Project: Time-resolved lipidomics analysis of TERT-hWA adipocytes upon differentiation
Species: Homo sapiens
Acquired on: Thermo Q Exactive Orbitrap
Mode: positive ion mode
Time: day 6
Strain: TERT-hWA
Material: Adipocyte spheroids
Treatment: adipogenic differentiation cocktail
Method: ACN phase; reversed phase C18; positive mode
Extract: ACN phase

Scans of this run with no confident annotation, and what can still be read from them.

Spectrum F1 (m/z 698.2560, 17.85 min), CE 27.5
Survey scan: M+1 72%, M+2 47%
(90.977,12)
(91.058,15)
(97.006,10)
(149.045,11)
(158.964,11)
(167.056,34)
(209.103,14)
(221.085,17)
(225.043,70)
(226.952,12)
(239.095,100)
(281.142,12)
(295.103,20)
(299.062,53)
Reads as siloxane background ion.

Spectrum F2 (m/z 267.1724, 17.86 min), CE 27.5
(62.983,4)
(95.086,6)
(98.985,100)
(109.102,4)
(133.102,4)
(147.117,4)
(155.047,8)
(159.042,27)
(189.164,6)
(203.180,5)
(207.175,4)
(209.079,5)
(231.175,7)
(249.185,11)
[M+H]+ of C12H27O4P; best candidate, uncertain: Tributyl phosphate, CCCCOP(=O)(OCCCC)OCCCC. Class: Organic phosphoric acids and derivatives. A better scan would help confirm this. The spectrum may be mixed.
Structure candidates for C12H27O4P [M+H]+, most likely first: Tributyl phosphate, CCCCOP(=O)(OCCCC)OCCCC, p=55%; Triisobutyl phosphate, CC(C)COP(=O)(OCC(C)C)OCC(C)C, p=5%; not listed, p=40%
Peak assignments: 95.086 C7H11+; 98.985 H4O4P+; 109.102 C8H13+; 147.117 C11H15+; 155.047 C4H12O4P+

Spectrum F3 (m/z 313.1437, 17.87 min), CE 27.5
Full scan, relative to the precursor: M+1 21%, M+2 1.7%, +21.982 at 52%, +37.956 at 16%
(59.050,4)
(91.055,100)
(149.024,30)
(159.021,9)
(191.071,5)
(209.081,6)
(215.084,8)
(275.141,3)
Likely Benzyl butyl phthalate, CCCCOC(=O)c1ccccc1C(=O)OCc1ccccc1 or a close isomer (C19H20O4, [M+H]+). Class: Benzene and substituted derivatives.
Structure candidates for C19H20O4 [M+H]+, most likely first: Benzyl butyl phthalate, CCCCOC(=O)c1ccccc1C(=O)OCc1ccccc1, p=83%; not listed, p=17%
Peak assignments: 91.055 C7H7+; 149.024 C8H5O3+; 191.071 C11H11O3+; 209.081 C11H13O4+

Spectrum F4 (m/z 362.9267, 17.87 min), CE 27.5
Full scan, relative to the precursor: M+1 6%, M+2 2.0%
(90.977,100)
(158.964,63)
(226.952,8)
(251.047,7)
Reads as salt cluster ion (C5H5O10Na6+).

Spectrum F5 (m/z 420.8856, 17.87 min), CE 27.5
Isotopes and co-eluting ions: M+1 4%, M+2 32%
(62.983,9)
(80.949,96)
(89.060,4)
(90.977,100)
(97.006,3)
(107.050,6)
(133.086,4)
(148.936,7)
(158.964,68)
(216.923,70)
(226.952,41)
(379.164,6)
Reads as inorganic or metal-containing ion.

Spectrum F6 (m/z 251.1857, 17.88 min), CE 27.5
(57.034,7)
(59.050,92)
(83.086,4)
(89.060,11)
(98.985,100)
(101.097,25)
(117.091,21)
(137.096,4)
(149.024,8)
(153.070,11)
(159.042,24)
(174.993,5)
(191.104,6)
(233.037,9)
Ion C12H27O5+, likely [M+H]+ of C12H26O5; structure open. Class: Organooxygen compounds. The spectrum may be mixed.
Structure candidates for C12H26O5 [M+H]+, most likely first: Tetrapropylene glycol, CC(O)COC(C)COC(C)COC(C)CO, p=31%; 1-[2-[2-(2-hydroxypropoxy)propoxy]propoxy]propan-2-ol, CC(O)COCC(C)OCC(C)OCC(C)O, p=6%; 3-[3-[3-(3-hydroxypropoxy)propoxy]propoxy]propan-1-ol, OCCCOCCCOCCCOCCCO, p=5%; CC(O)COC(C)COCC(C)OCC(C)O, p=3%; not listed, p=55%
Peak assignments: 57.034 C3H5O+; 59.050 C3H7O+; 83.086 C6H11+; 89.060 C4H9O2+; 101.097 C6H13O+; 117.091 C6H13O2+; 137.096 C9H13O+

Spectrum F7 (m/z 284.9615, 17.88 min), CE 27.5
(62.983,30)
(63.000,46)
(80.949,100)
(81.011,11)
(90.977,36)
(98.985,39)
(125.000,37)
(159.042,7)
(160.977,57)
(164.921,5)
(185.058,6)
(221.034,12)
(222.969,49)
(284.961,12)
Best structure, with high confidence: Tris(2-chloroethyl) phosphate, O=P(OCCCl)(OCCCl)OCCCl (C6H12Cl3O4P, [M+H]+). The spectrum may be mixed.

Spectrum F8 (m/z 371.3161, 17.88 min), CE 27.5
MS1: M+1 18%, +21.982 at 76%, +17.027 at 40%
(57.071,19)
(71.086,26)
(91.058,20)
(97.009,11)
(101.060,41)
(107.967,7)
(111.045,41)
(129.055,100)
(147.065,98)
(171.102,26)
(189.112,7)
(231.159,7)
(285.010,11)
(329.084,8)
[M+H]+ of C22H42O4, probably Di(2-ethylhexyl) adipate, CCCCC(CC)COC(=O)CCCCC(=O)OCC(CC)CCCC. Class: Fatty Acyls.
Structure candidates for C22H42O4 [M+H]+, most likely first: Di(2-ethylhexyl) adipate, CCCCC(CC)COC(=O)CCCCC(=O)OCC(CC)CCCC, p=85%; not listed, p=15%
Peak assignments: 57.071 C4H9+ (*CCCC); 71.086 C5H11+; 101.060 C5H9O2+; 111.045 C6H7O2+; 129.055 C6H9O3+; 147.065 C6H11O4+; 171.102 C9H15O3+; 189.112 C9H17O4+; 231.159 C12H23O4+

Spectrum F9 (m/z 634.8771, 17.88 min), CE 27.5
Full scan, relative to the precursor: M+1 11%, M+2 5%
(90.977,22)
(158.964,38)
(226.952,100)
Reads as inorganic or metal-containing ion.

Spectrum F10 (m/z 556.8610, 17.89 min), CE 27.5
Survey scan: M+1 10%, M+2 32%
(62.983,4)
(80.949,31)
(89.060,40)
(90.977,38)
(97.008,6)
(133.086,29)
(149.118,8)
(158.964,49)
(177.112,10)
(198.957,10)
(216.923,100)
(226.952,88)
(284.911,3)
Reads as inorganic or metal-containing ion.

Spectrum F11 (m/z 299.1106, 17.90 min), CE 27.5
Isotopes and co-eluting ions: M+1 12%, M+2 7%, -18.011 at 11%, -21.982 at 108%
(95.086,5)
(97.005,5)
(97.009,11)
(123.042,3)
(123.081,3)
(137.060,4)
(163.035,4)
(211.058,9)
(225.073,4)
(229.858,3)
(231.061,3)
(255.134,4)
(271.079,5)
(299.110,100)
Composition C12H20NaO7+; not identified further. A better scan would help confirm this.
Peak assignments: 95.086 C7H11+; 123.042 C5H8NaO2+; 123.081 C8H11O+; 137.060 C8H9O2+; 211.058 C8H12NaO5+; 225.073 C9H14NaO5+; 271.079 C10H16NaO7+; 299.110 C12H20NaO7+ (precursor)

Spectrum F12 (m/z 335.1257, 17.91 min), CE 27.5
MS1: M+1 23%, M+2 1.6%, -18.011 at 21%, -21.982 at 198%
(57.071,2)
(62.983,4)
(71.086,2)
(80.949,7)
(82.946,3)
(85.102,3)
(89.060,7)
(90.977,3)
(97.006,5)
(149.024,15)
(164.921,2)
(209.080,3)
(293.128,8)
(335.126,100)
Composition C19H20NaO4+; not identified further. Another ion of the same compound would help confirm this.

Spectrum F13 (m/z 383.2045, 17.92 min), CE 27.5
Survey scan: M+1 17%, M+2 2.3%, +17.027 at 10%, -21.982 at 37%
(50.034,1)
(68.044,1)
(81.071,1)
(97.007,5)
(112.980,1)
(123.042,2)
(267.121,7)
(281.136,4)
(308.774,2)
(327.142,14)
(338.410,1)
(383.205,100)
[M+Na]+ of C18H32O7; best candidate, uncertain: Tributyl citrate, CCCCOC(=O)CC(O)(CC(=O)OCCCC)C(=O)OCCCC. Class: Carboxylic acids and derivatives.
Structure candidates for C18H32O7 [M+Na]+, most likely first: Tributyl citrate, CCCCOC(=O)CC(O)(CC(=O)OCCCC)C(=O)OCCCC, p=57%; tris(2-methylpropyl) 2-hydroxypropane-1,2,3-tricarboxylate, CC(C)COC(=O)CC(O)(CC(=O)OCC(C)C)C(=O)OCC(C)C, p=7%; not listed, p=36%
Peak assignments: 81.071 C6H9+; 123.042 C5H8NaO2+; 267.121 C12H20NaO5+; 281.136 C13H22NaO5+; 327.142 C14H24NaO7+; 383.205 C18H32NaO7+ (precursor)

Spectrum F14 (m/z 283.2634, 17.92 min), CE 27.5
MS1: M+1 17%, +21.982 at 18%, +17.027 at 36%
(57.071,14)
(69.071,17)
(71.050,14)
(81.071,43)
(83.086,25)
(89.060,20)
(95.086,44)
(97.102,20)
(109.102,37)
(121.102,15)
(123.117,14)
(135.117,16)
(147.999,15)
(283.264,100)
Ion C18H35O2+, likely [M+H]+ of C18H34O2; structure open.
Peak assignments: 57.071 C4H9+; 69.071 C5H9+; 71.050 C4H7O+; 81.071 C6H9+; 83.086 C6H11+; 95.086 C7H11+; 97.102 C7H13+; 109.102 C8H13+; 121.102 C9H13+; 123.117 C9H15+; 135.117 C10H15+; 283.264 C18H35O2+ (precursor)

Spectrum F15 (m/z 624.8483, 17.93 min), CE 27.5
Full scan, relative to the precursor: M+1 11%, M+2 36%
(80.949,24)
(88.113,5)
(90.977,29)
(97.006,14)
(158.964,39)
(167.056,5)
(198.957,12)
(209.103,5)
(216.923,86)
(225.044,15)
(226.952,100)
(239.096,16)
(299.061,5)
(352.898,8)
Reads as inorganic or metal-containing ion.

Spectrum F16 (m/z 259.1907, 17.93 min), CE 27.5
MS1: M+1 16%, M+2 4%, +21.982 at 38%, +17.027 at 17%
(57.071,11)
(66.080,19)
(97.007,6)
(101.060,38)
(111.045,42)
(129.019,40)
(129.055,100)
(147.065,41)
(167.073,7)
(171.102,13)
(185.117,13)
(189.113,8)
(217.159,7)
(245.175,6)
Ion C14H27O4+, likely [M+H]+ of C14H26O4; structure open. Class: Fatty Acyls.
Structure candidates for C14H26O4 [M+H]+, most likely first: Diisobutyl adipate, CC(C)COC(=O)CCCCC(=O)OCC(C)C, p=30%; dibutyladipate, CCCCOC(=O)CCCCC(=O)OCCCC, p=21%; not listed, p=49%
Peak assignments: 57.071 C4H9+; 101.060 C5H9O2+; 111.045 C6H7O2+; 129.055 C6H9O3+; 147.065 C6H11O4+; 171.102 C9H15O3+; 185.117 C10H17O3+; 189.113 C9H17O4+; 245.175 C13H25O4+

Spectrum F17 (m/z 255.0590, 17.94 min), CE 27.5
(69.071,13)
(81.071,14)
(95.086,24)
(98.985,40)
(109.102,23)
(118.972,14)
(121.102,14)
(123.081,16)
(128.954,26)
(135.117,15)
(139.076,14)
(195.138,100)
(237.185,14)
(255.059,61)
No annotation. The spectrum may be mixed.

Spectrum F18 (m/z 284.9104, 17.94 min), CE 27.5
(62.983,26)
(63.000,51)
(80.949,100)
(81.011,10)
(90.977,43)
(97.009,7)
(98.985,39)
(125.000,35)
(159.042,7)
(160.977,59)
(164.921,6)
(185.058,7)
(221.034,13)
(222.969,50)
Reads as inorganic or metal-containing ion. A better scan would help confirm this. The spectrum may be mixed.

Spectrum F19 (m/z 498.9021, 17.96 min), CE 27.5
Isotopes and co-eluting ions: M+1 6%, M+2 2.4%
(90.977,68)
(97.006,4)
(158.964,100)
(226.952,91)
Reads as salt cluster ion (C7H3O10F6Na6+).

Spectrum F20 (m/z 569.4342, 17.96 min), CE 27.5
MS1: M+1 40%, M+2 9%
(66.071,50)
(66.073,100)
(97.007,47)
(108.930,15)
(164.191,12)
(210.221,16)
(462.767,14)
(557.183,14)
Composition C35H62KO3+; not identified further. Another ion of the same compound would help confirm this. Much of the strong signal is not assigned to this ion.

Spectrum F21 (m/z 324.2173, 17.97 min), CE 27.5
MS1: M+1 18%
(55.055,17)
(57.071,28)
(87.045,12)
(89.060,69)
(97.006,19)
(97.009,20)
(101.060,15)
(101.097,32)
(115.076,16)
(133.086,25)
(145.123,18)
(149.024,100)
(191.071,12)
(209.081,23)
[M+NH4]+ of C18H26O4; a weak lead is Dipentyl phthalate, CCCCCOC(=O)c1ccccc1C(=O)OCCCCC or something close to it.
Peak assignments: 55.055 C4H7+; 57.071 C4H9+; 87.045 C4H7O2+; 101.060 C5H9O2+; 101.097 C6H13O+; 115.076 C6H11O2+; 145.123 C8H17O2+; 149.024 C8H5O3+; 209.081 C11H13O4+

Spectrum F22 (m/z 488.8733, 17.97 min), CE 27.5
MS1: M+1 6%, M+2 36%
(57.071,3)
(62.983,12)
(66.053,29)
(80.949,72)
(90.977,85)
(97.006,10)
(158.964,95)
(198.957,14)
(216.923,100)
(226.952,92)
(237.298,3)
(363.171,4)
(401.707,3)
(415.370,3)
Reads as inorganic or metal-containing ion.

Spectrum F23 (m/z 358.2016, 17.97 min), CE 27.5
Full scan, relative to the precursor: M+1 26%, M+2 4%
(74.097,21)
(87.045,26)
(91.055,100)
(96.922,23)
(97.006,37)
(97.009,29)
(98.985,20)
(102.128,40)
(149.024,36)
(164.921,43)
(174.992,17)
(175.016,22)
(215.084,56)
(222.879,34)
Ion formula probably C21H28NO4+. A better scan would help confirm this. Much of the strong signal is not assigned to this ion.

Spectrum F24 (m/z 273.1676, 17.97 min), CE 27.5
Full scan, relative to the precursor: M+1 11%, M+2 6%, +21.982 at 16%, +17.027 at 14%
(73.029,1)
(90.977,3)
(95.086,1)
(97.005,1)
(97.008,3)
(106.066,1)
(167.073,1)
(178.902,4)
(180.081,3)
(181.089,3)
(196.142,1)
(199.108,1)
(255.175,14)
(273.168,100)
Composition C12H26NaO5+; not identified further. Another ion of the same compound would help confirm this.

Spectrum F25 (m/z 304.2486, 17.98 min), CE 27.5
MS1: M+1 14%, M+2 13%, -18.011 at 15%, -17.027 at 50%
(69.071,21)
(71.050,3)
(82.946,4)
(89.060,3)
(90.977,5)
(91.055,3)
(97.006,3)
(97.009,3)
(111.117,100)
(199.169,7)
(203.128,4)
[M+NH4]+ of C16H30O4, probably 2,2,4-Trimethyl-1,3-pentadienol diisobutyrate, CC(C)C(=O)OCC(C)(C)C(OC(=O)C(C)C)C(C)C.
Structure candidates for C16H30O4 [M+NH4]+, most likely first: 2,2,4-Trimethyl-1,3-pentadienol diisobutyrate, CC(C)C(=O)OCC(C)(C)C(OC(=O)C(C)C)C(C)C, p=87%; (3-butanoyloxy-2,2,4-trimethylpentyl) butanoate, CCCC(=O)OCC(C)(C)C(OC(=O)CCC)C(C)C, p=4%; not listed, p=9%
Peak assignments: 69.071 C5H9+; 111.117 C8H15+; 199.169 C12H23O2+

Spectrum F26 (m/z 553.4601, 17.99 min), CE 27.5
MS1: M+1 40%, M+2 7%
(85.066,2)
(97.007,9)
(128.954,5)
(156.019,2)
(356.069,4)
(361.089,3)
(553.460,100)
Composition C35H62NaO3+; not identified further. Another ion of the same compound would help confirm this.

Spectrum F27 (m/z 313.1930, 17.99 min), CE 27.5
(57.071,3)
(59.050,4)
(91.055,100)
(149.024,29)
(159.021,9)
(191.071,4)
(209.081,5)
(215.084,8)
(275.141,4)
Tentative formulas, best first: C17H30O3P+ (62% of fragment height). Small ions: 91.055 C7H7+. Possible markers: 91.055 (benzyl or tropylium). The spectrum may be mixed.

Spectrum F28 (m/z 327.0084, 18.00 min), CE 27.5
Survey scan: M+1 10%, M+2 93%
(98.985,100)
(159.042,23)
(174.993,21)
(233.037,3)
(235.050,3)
Ion formula probably C9H19Cl3O4P+.

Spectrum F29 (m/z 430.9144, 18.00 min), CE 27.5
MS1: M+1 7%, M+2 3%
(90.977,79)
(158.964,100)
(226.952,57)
Reads as salt cluster ion (C6H6O12Na7+).
